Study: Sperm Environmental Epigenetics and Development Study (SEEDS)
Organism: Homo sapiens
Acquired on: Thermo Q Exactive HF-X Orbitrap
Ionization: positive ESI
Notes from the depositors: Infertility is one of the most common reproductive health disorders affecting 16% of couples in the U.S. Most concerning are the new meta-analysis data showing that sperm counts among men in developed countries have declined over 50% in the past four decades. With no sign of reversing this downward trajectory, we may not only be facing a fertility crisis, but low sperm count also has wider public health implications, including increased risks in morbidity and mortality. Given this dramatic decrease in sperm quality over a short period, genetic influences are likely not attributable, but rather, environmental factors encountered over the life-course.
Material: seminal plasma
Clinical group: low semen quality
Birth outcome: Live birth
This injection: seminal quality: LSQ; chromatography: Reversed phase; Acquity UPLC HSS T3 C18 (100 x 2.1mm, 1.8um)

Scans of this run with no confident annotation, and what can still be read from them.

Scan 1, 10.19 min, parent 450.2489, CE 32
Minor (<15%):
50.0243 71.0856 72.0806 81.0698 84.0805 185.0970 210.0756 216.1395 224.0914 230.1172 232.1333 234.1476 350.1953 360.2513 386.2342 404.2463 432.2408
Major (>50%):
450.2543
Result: Precursor loses CH2O2 + H2O to 386.2342. Fragments with one fitting formula: 84.0805 C5H10N+, 72.0806 C4H10N+, 71.0856 C5H11+. Possible markers: 84.0805 (lysine or pipecolate immonium). Formula: undetermined. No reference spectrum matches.

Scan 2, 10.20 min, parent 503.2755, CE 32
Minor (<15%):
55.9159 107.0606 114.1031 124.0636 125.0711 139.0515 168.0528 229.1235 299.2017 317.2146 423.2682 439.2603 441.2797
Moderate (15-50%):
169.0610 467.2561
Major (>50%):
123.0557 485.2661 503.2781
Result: Precursor loses H2O to 485.2661. Fragments with one fitting formula: 169.0610 C7H9N2O3+, 125.0711 C6H9N2O+, 123.0557 C6H7N2O+. Formula: undetermined. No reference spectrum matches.

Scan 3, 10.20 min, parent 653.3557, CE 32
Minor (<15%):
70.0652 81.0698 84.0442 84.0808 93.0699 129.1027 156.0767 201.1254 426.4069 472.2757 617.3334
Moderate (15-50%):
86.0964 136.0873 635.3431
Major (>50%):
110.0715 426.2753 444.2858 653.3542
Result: Fragments with one fitting formula: 136.0873 C7H10N3+, 110.0715 C5H8N3+, 86.0964 C5H12N+. Possible markers: 110.0715 (histidine immonium), 86.0964 (leucine or isoleucine immonium). Candidate ion formulas, none certain: C35H49N4O8+, score 0.15. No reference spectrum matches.
